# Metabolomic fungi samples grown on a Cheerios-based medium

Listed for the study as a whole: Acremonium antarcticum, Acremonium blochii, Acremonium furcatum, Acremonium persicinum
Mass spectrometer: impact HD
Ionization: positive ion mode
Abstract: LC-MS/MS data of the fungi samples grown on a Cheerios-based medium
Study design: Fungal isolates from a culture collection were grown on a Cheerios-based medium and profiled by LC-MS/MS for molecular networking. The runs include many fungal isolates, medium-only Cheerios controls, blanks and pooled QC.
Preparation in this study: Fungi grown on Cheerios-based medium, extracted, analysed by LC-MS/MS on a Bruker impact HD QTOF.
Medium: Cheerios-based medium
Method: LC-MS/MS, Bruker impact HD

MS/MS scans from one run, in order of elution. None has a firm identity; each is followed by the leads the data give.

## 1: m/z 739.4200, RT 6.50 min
163.038 / 145 <C9H7O3+>, 179.033 / 108 <C9H7O4+>, 189.163 / 150 <C14H21+>, 191.179 / 116 <C14H23+>, 353.211 / 116 <C23H29O3+>, 369.206 / 1000 <C23H29O4+>, 370.210 / 225, 371.221 / 367 <C23H31O4+>, 387.217 / 154 <C23H31O5+>, 721.410 / 155 <C46H57O7+ (H2O lost)>
Annotation?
Best ion formula, uncertain: C46H59O8+. Another ion of the same compound would help confirm this.

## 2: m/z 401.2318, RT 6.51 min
133.101 / 132 <C10H13+>, 135.116 / 144 <C10H15+>, 163.038 / 147 <C9H7O3+>, 179.034 / 447 <C9H7O4+>, 189.164 / 406 <C14H21+>, 193.050 / 1000 <C10H9O4+>, 194.053 / 112, 207.175 / 145 <C14H23O+>, 217.049 / 101 <C12H9O4+>, 401.233 / 391 <precursor>
Which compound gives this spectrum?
Ion C24H33O5+, likely [M+H]+ of C24H32O5; structure open.

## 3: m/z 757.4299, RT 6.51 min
163.039 / 106 <C9H7O3+>, 181.049 / 132 <C9H9O4+>, 191.179 / 61 <C14H23+>, 353.211 / 238 <C23H29O3+>, 354.215 / 57, 369.206 / 224 <C23H29O4+>, 370.210 / 68, 371.221 / 1000 <C23H31O4+>, 372.225 / 210, 387.217 / 53 <C23H31O5+>
Which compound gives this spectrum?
Ion C46H61O9+, likely [M+H]+ of C46H60O9; structure open.

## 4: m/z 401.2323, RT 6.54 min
119.086 / 82 <C9H11+>, 133.101 / 81 <C10H13+>, 135.117 / 114 <C10H15+>, 163.039 / 130 <C9H7O3+>, 179.034 / 620 <C9H7O4+>, 189.164 / 369 <C14H21+>, 193.049 / 1000 <C10H9O4+>, 194.053 / 120, 207.175 / 94 <C14H23O+>, 401.233 / 392 <precursor>
What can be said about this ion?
Ion C24H33O5+, likely [M+H]+ of C24H32O5; structure open.

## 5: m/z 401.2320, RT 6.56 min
123.043 / 187, 135.116 / 254 <C10H15+>, 163.039 / 283 <C9H7O3+>, 179.034 / 561 <C9H7O4+>, 189.164 / 653 <C14H21+>, 193.050 / 1000 <C10H9O4+>, 217.050 / 192 <C12H9O4+>, 255.123 / 178 <C13H19O5+>, 399.307 / 385, 401.234 / 526 <precursor>
What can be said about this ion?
Ion C24H33O5+, likely [M+H]+ of C24H32O5; structure open.

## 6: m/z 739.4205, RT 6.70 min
163.041 / 197, 179.034 / 220 <C9H7O4+>, 181.049 / 545 <C9H9O4+>, 189.163 / 290 <C14H21+>, 191.179 / 284 <C14H23+>, 353.212 / 554 <C23H29O3+>, 369.206 / 1000 <C23H29O4+>, 370.208 / 261, 371.222 / 462 <C23H31O4+>, 721.412 / 230 <C46H57O7+ (H2O lost)>
Annotation?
Best ion formula, uncertain: C46H59O8+. Another ion of the same compound would help confirm this.

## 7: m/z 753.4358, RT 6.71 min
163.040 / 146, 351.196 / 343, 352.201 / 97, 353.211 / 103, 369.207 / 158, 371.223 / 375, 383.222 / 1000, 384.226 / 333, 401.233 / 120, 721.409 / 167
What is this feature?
Precursor loses CH4O to 721.409.

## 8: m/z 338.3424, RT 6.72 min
83.086 / 37, 88.075 / 25, 102.091 / 39, 123.040 / 24, 134.097 / 21, 209.080 / 46, 256.264 / 1000 <C16H34NO+ (C6H10 lost)>, 257.267 / 229, 258.269 / 27, 338.342 / 225 <precursor>
What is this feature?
Likely N-cyclohexylhexadecanamide, CCCCCCCCCCCCCCCC(=O)NC1CCCCC1 or a close isomer (C22H43NO, [M+H]+). Class: Fatty Acyls.
Ranked candidates for C22H43NO [M+H]+: 74% N-cyclohexylhexadecanamide, CCCCCCCCCCCCCCCC(=O)NC1CCCCC1; 26% something else

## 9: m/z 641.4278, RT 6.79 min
187.075 / 227 <C12H11O2+>, 215.071 / 564 <C13H11O3+>, 233.081 / 316 <C13H13O4+>, 243.066 / 215 <C14H11O4+>, 261.076 / 256 <C14H13O5+>, 261.148 / 196 <C16H21O3+>, 289.144 / 1000 <C17H21O4+>, 317.140 / 635 <C18H21O5+>, 363.217 / 250 <C21H31O5+>, 391.214 / 387
Which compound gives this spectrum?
Best ion formula, uncertain: C35H61O10+. Another ion of the same compound would help confirm this.

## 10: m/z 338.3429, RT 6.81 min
83.086 / 602 <C6H11+>, 97.065 / 416 <C6H9O+>, 97.101 / 784 <C7H13+>, 100.076 / 439 <C5H10NO+>, 107.086 / 379 <C8H11+>, 121.102 / 450 <C9H13+>, 135.118 / 679 <C10H15+>, 149.133 / 577 <C11H17+>, 303.305 / 408 <C22H39+ (H2O + NH3 lost)>, 338.344 / 1000 <precursor>
Identity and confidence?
Ion C22H44NO+, likely [M+H]+ of C22H43NO; structure open. Class: Fatty Acyls.

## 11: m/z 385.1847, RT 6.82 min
107.087 / 206, 123.042 / 955, 137.058 / 198 <C6H10NaO2+>, 138.064 / 209, 181.081 / 313, 183.063 / 740 <C7H12NaO4+>, 193.085 / 273, 195.097 / 199, 237.113 / 240, 255.121 / 1000
Which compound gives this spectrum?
Best ion formula, uncertain: C17H30NaO8+.

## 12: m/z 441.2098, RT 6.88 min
123.042 / 1000, 137.059 / 343 <C8H9O2+>, 179.069 / 296 <C8H12NaO3+>, 181.083 / 583 <C8H14NaO3+>, 193.084 / 398 <C9H14NaO3+>, 195.097 / 405, 209.078 / 428 <C9H14NaO4+>, 237.110 / 614 <C11H18NaO4+>, 251.126 / 394 <C12H20NaO4+>, 255.119 / 404 <C11H20NaO5+>
Best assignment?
Ion C20H34NaO9+, likely [M+Na]+ of C20H34O9; structure open. A better scan would help confirm this.

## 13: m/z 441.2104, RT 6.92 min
123.042 / 1000, 137.057 / 481 <C6H10NaO2+>, 181.085 / 490, 195.100 / 417 <C9H16NaO3+>, 197.079 / 457, 209.077 / 582 <C9H14NaO4+>, 237.110 / 640, 251.125 / 462 <C12H20NaO4+>, 255.121 / 542, 439.230 / 442
Which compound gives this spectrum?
Ion C20H34NaO9+, likely [M+Na]+ of C20H34O9; structure open. A better scan would help confirm this.

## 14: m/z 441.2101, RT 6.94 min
121.064 / 638, 123.042 / 1000, 137.058 / 623, 181.084 / 444 <C8H14NaO3+>, 183.062 / 522 <C7H12NaO4+>, 197.078 / 452 <C8H14NaO4+>, 209.082 / 429 <C11H13O4+>, 223.096 / 422, 237.109 / 668 <C11H18NaO4+>, 237.146 / 428 <C12H22NaO3+>
Identity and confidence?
Ion C20H34NaO9+, likely [M+Na]+ of C20H34O9; structure open. A better scan would help confirm this.

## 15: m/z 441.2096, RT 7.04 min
121.062 / 311 <C6H10NaO+>, 123.042 / 1000, 137.057 / 433 <C6H10NaO2+>, 179.067 / 390 <C8H12NaO3+>, 181.083 / 365 <C8H14NaO3+>, 195.098 / 328 <C9H16NaO3+>, 209.082 / 354 <C11H13O4+>, 237.109 / 498 <C11H18NaO4+>, 311.143 / 322, 439.229 / 327
Best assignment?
Ion C20H34NaO9+, likely [M+Na]+ of C20H34O9; structure open. A better scan would help confirm this.

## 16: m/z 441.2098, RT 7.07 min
123.042 / 1000, 137.057 / 373 <C6H10NaO2+>, 181.084 / 451 <C8H14NaO3+>, 193.048 / 507 <C8H10NaO4+>, 195.100 / 478, 209.079 / 383 <C9H14NaO4+>, 237.109 / 487 <C11H18NaO4+>, 237.145 / 384 <C12H22NaO3+>, 295.150 / 397 <C14H24NaO5+>, 311.147 / 406
Which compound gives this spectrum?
Ion C20H34NaO9+, likely [M+Na]+ of C20H34O9; structure open. A better scan would help confirm this.

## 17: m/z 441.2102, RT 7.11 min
123.041 / 1000, 181.085 / 607, 193.051 / 416 <C10H9O4+>, 193.083 / 281 <C9H14NaO3+>, 195.099 / 314 <C9H16NaO3+>, 197.080 / 372, 209.078 / 357 <C9H14NaO4+>, 237.109 / 471 <C11H18NaO4+>, 251.126 / 359, 255.118 / 326
Which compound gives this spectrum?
Ion C20H34NaO9+, likely [M+Na]+ of C20H34O9; structure open. A better scan would help confirm this.

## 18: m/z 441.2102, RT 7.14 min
123.042 / 1000, 137.058 / 427 <C6H10NaO2+>, 181.085 / 400 <C10H13O3+>, 193.086 / 362 <C11H13O3+>, 195.100 / 259, 209.079 / 367 <C9H14NaO4+>, 223.094 / 342 <C10H16NaO4+>, 237.111 / 455, 255.122 / 330, 311.147 / 259
Annotation?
Ion C20H34NaO9+, likely [M+Na]+ of C20H34O9; structure open. A better scan would help confirm this.

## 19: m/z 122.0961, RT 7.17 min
77.038 / 32 <C6H5+ (C2H7N lost)>, 79.055 / 192 <C6H7+ (C2H5N lost)>, 80.052 / 36, 81.069 / 57 <C6H9+ (C2H3N lost)>, 95.049 / 36, 105.045 / 103, 106.065 / 219 <C7H8N+ (CH4 lost)>, 107.071 / 209, 120.081 / 43, 122.096 / 1000 <precursor>
What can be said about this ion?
Ion C8H12N+, likely [M+H]+ of C8H11N; structure open.
Ranked candidates for C8H11N [M+H]+: 21% 2,4,6-Trimethylpyridine, Cc1cc(C)nc(C)c1; 4% 3,5-Xylidine, Cc1cc(C)cc(N)c1; 3% 2,3-Xylidine, Cc1cccc(N)c1C; 3% 2,4-Dimethylaniline, Cc1ccc(N)c(C)c1; 69% something else

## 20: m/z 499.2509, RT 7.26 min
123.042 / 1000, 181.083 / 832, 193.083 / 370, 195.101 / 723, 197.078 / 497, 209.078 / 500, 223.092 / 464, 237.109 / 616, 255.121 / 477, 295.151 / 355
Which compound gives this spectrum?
Formula candidates: C23H40NaO10+, score 0.15.

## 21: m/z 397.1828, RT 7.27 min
123.041 / 590, 179.065 / 413, 181.084 / 321 <C8H14NaO3+>, 193.080 / 436, 197.081 / 356 <C10H13O4+>, 207.100 / 647 <C10H16NaO3+>, 209.079 / 1000 <C9H14NaO4+>, 223.094 / 452 <C10H16NaO4+>, 237.111 / 442, 267.122 / 714
What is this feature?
Ion C18H30NaO8+, likely [M+Na]+ of C18H30O8; structure open. A better scan would help confirm this.

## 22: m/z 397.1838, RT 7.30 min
123.042 / 635, 163.072 / 312 <C8H12NaO2+>, 181.085 / 407 <C10H13O3+>, 193.083 / 449 <C9H14NaO3+>, 207.097 / 384, 209.078 / 1000 <C9H14NaO4+>, 223.095 / 451, 237.110 / 327 <C11H18NaO4+>, 267.120 / 416 <C12H20NaO5+>, 337.163 / 319 <C16H26NaO6+ (C2H4O2 lost)>
Which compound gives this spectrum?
Ion C18H30NaO8+, likely [M+Na]+ of C18H30O8; structure open. A better scan would help confirm this.

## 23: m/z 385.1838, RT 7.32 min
121.062 / 290 <C6H10NaO+>, 123.041 / 361, 138.063 / 262, 179.068 / 233 <C8H12NaO3+>, 181.085 / 235 <C10H13O3+>, 183.065 / 495 <C9H11O4+>, 197.077 / 205 <C8H14NaO4+>, 209.080 / 256 <C11H13O4+>, 237.110 / 190 <C11H18NaO4+>, 255.121 / 1000
Which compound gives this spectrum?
Best ion formula, uncertain: C17H30NaO8+.

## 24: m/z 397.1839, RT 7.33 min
134.097 / 255, 193.085 / 236, 207.100 / 284, 209.080 / 389, 237.110 / 281, 251.126 / 210 <C12H20NaO4+>, 267.120 / 469 <C12H20NaO5+>, 394.346 / 1000, 395.206 / 180, 395.353 / 647
Annotation?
Best ion formula, uncertain: C18H30NaO8+.

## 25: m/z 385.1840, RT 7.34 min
121.062 / 240 <C6H10NaO+>, 123.041 / 898, 137.057 / 366 <C6H10NaO2+>, 165.054 / 241 <C9H9O3+>, 181.083 / 381 <C8H14NaO3+>, 183.062 / 448 <C7H12NaO4+>, 197.079 / 244 <C8H14NaO4+>, 223.092 / 239 <C10H16NaO4+>, 253.104 / 163 <C11H18NaO5+>, 255.120 / 1000 <C11H20NaO5+>
Best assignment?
Best ion formula, uncertain: C17H30NaO8+.

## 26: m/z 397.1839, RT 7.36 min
121.063 / 323 <C6H10NaO+>, 123.042 / 961, 179.106 / 277 <C11H15O2+>, 207.099 / 403 <C10H16NaO3+>, 209.079 / 1000 <C9H14NaO4+>, 237.110 / 445 <C11H18NaO4+>, 267.119 / 300 <C12H20NaO5+>, 394.352 / 256, 395.206 / 370, 397.184 / 325 <precursor>
Annotation?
Ion C18H30NaO8+, likely [M+Na]+ of C18H30O8; structure open. A better scan would help confirm this.

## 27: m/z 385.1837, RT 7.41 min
121.062 / 363 <C6H10NaO+>, 123.042 / 732, 137.057 / 390 <C6H10NaO2+>, 164.080 / 205, 179.067 / 247 <C8H12NaO3+>, 181.084 / 308 <C8H14NaO3+>, 183.064 / 589 <C7H12NaO4+>, 195.099 / 278 <C9H16NaO3+>, 237.109 / 251 <C11H18NaO4+>, 255.122 / 1000
Best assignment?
Best ion formula, uncertain: C17H30NaO8+.

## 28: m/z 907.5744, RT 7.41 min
123.042 / 15, 137.057 / 21 <C6H10NaO2+>, 181.084 / 12 <C8H14NaO3+>, 195.100 / 16, 197.081 / 14 <C10H13O4+>, 209.078 / 11 <C9H14NaO4+>, 211.094 / 15 <C9H16NaO4+>, 851.504 / 18, 905.557 / 85, 907.575 / 1000 <precursor>
Best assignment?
Best ion formula, uncertain: C48H84NaO14+.
Ranked candidates for C48H84O14 [M+Na]+: 43% Alborixin, CCC1OC(C2(C)CC(C)C(O)(C3(C)CCC(C(O)C4(O)OC(CC5(O)OC(C(C)C(O)CC6OC(C(C)C(=O)O)C(C)CC6C)CCC5C)C(C)CC4C)O3)O2)CCC1(C)O; 7% CCC1OC(C2(C)CC(C)C(O)(C3(C)CCC(C(OC)C4(O)OC(CC5(O)OC(C(C)C(O)CC6CCC(C)C(C(C)C(=O)O)O6)CCC5C)C(C)CC4C)O3)O2)CCC1(C)O; 50% something else

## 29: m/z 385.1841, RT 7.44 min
121.062 / 378 <C6H10NaO+>, 123.041 / 466, 137.056 / 253 <C6H10NaO2+>, 179.067 / 247 <C8H12NaO3+>, 181.083 / 379 <C8H14NaO3+>, 183.064 / 400 <C7H12NaO4+>, 197.077 / 195 <C8H14NaO4+>, 237.110 / 289 <C11H18NaO4+>, 253.105 / 175 <C11H18NaO5+>, 255.121 / 1000
Which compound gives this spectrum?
Best ion formula, uncertain: C17H30NaO8+.

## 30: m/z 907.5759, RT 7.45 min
123.041 / 31, 197.080 / 39, 209.079 / 35, 211.095 / 27 <C9H16NaO4+>, 253.138 / 30, 255.123 / 46 <C13H19O5+>, 267.123 / 29 <C14H19O5+>, 471.219 / 38, 905.558 / 106, 907.574 / 1000 <precursor>
What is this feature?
Best ion formula, uncertain: C48H84NaO14+.

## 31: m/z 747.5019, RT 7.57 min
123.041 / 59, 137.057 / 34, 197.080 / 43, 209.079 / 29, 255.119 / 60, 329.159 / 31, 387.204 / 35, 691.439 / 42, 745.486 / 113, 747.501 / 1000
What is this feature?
Precursor loses C4H8 to 691.439. Formula candidates: C41H72NaO10+, score 0.13.

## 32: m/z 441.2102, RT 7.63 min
123.042 / 1000, 179.068 / 432 <C8H12NaO3+>, 181.083 / 502 <C8H14NaO3+>, 193.085 / 410, 197.077 / 405 <C8H14NaO4+>, 209.078 / 640 <C9H14NaO4+>, 237.111 / 860, 255.123 / 439 <C13H19O5+>, 267.117 / 447, 439.227 / 394
Which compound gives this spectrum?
Ion C20H34NaO9+, likely [M+Na]+ of C20H34O9; structure open. A better scan would help confirm this.

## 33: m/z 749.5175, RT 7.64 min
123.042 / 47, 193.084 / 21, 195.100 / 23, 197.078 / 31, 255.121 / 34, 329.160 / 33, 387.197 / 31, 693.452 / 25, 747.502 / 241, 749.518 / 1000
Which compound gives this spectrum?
Precursor loses C4H8 to 693.452. Formula candidates: C41H74NaO10+, score 0.14.

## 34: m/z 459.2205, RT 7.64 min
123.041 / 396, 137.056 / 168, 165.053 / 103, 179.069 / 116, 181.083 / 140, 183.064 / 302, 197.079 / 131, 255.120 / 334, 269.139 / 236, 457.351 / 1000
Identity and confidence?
Likely magnesium adduct ion: MgC16H38N3O8Cl+.
